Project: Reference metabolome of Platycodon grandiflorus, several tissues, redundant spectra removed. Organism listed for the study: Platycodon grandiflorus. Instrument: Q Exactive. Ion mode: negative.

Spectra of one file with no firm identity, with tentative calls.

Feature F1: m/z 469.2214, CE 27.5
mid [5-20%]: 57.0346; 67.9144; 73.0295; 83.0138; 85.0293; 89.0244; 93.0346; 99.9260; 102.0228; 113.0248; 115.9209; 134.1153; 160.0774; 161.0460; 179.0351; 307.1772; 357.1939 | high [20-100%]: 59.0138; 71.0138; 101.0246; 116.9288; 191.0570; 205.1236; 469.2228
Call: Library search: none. Formula: undetermined. Fragments with one fitting formula: 101.0246 C4H5O3-, 71.0138 C3H3O2-, 59.0138 C2H3O2-.

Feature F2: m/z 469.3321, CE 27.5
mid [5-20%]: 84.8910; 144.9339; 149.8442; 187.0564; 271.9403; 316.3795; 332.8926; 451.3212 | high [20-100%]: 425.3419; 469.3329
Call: Ion formula C30H45O4-; adduct and structure open.

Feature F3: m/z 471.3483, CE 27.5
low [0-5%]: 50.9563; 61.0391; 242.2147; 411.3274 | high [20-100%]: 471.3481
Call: Ion formula C30H47O4-; adduct and structure open.

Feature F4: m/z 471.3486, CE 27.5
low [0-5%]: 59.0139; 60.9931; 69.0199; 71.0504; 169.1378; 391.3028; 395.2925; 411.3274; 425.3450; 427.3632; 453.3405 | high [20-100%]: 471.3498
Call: Ion formula C30H47O4-; adduct and structure open.

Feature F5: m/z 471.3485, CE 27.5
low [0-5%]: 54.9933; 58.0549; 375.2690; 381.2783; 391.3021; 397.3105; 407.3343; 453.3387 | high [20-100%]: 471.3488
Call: Ion formula C30H47O4-; adduct and structure open.

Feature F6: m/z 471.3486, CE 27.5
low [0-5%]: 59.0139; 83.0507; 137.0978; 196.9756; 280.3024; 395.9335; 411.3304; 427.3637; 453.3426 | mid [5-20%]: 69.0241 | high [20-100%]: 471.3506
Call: Tentative composition C30H47O4-.

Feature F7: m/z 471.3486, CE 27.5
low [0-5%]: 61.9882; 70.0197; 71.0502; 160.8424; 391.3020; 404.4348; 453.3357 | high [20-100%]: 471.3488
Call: Ion formula C30H47O4-; adduct and structure open.

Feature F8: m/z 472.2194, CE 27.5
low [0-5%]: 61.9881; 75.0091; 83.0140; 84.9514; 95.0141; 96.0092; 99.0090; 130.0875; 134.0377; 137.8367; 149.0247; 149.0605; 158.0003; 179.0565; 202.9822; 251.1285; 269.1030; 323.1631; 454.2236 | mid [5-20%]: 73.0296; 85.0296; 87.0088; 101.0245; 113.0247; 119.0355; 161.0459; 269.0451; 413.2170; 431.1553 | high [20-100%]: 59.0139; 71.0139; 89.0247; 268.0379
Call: Tentative composition C22H34NO10-. (p = 0.59)

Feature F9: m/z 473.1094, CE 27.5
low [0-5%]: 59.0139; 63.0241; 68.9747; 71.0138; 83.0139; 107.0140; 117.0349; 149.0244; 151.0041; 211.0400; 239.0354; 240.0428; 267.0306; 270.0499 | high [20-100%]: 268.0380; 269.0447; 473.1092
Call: Likely Apigenin 7-O-(6''-O-acetylglucoside), CC(=O)OCC1OC(Oc2cc(O)c3c(=O)cc(-c4ccc(O)cc4)oc3c2)C(O)C(O)C1O or a close isomer (C23H22O11, [M-H]-). (p = 0.82).
Chance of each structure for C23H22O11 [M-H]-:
  CC(=O)OCC1OC(Oc2ccc(-c3cc(=O)c4c(O)cc(O)cc4o3)cc2)C(O)C(O)C1O (in silico) 0.09
  Apigenin 7-O-(6''-O-acetylglucoside), CC(=O)OCC1OC(Oc2cc(O)c3c(=O)cc(-c4ccc(O)cc4)oc3c2)C(O)C(O)C1O 0.08
  none of these 0.83

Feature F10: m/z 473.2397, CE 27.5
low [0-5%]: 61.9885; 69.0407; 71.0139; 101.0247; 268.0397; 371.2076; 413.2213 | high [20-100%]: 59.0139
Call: Tentative composition C23H37O10-. (p = 0.51)

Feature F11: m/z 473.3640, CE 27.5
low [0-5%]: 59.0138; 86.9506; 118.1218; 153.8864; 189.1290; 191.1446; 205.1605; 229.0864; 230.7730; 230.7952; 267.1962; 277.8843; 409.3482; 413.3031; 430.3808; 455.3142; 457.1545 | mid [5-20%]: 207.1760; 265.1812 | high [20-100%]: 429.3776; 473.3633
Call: Ion formula C30H49O4-; adduct and structure open. (p = 0.98)

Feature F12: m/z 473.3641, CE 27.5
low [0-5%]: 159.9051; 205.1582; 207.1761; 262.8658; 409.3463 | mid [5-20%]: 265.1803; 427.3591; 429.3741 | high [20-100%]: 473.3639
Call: Ion formula C30H49O4-; adduct and structure open.

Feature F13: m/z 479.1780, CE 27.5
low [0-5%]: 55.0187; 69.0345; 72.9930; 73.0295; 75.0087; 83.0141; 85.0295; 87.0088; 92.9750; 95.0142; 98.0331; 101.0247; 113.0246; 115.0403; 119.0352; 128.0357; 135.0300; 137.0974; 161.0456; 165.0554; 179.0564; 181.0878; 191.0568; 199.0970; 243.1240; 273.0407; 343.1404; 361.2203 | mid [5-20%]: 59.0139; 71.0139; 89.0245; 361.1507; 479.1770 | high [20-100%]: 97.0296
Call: Tentative composition C20H31O13-. (p = 0.59)

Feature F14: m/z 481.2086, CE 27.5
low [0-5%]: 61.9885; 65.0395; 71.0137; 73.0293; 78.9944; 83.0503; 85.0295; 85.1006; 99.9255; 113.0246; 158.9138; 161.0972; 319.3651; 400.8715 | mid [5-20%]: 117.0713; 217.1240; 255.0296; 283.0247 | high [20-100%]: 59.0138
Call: Tentative composition C24H33O10-. (p = 0.54)

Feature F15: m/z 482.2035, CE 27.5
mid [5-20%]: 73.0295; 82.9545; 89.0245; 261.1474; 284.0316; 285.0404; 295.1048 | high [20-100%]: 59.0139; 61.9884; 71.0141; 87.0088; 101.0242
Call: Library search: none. Formula: undetermined. Fragments with one fitting formula: 101.0242 C4H5O3-, 87.0088 C3H3O3-, 59.0139 C2H3O2-.

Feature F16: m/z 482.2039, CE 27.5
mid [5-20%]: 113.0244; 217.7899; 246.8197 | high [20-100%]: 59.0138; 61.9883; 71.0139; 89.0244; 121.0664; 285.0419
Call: Tentative composition C23H32NO10-. (p = 0.74)
